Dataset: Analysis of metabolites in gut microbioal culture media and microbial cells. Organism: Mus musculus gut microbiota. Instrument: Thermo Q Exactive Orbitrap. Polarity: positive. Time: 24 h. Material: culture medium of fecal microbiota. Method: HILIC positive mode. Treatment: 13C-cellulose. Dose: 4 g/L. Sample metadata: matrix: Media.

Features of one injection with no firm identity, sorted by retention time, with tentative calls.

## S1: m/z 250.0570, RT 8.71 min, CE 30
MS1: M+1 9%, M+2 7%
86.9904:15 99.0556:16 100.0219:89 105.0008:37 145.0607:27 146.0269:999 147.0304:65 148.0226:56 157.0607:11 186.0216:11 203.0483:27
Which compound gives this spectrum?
Likely formula C8H12N2O5S ([M+H]+, ion C8H13N2O5S+). Class: Carboxylic acids and derivatives. The selected precursor is its M+1 isotope peak. (p = 0.89)

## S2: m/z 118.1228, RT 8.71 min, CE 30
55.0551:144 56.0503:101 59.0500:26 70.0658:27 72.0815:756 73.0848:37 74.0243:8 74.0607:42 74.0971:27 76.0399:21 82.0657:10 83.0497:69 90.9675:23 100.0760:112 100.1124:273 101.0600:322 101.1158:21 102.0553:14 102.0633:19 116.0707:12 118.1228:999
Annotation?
Tentatively N,N-Diethylethanolamine, CCN(CC)CCO or a related isomer (C6H15NO, [M+H]+). (p = 0.62) The spectrum may be mixed.
Peak assignments: 118.1228 precursor | 100.1124 C6H14N+ (H2O lost) | 74.0607 C3H8NO+ (C3H8 lost) | 72.0815 C4H10N+ (C2H6O lost) | 56.0503 C3H6N+ (C3H10O lost) | 55.0551 C4H7+ (C2H9NO lost)
Possible structures for C6H15NO [M+H]+ (probability): 37% N,N-Diethylethanolamine, CCN(CC)CCO | 63% something else

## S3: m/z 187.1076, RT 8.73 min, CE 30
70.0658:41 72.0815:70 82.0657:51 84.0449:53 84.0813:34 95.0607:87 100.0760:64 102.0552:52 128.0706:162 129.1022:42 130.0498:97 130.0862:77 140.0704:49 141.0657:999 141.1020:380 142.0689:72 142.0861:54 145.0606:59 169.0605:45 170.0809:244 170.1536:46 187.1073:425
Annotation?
Likely formula C8H14N2O3 ([M+H]+, ion C8H15N2O3+). Class: Carboxylic acids and derivatives. (p = 0.74) The spectrum may be mixed.
Peak assignments: 187.1073 precursor | 170.0809 C8H12NO3+ (NH3 lost) | 145.0606 C5H9N2O3+ (C3H6 lost) | 142.0861 C7H12NO2+ (CH3NO lost) | 141.1020 C7H13N2O+ (CH2O2 lost) | 141.0657 C6H9N2O2+ (C2H6O lost) | 140.0704 C7H10NO2+ (CH5NO lost) | 130.0862 C6H12NO2+ (C2H3NO lost) | 130.0498 C5H8NO3+ (C3H7N lost) | 129.1022 C6H13N2O+ (C2H2O2 lost) | 128.0706 C6H10NO2+ (C2H5NO lost) | 102.0552 C4H8NO2+ (C4H7NO lost) | 100.0760 C5H10NO+ (C3H5NO2 lost) | 95.0607 C5H7N2+ (C3H8O3 lost) | 84.0449 C4H6NO+ | 82.0657 C5H8N+ | 72.0815 C4H10N+ | 70.0658 C4H8N+
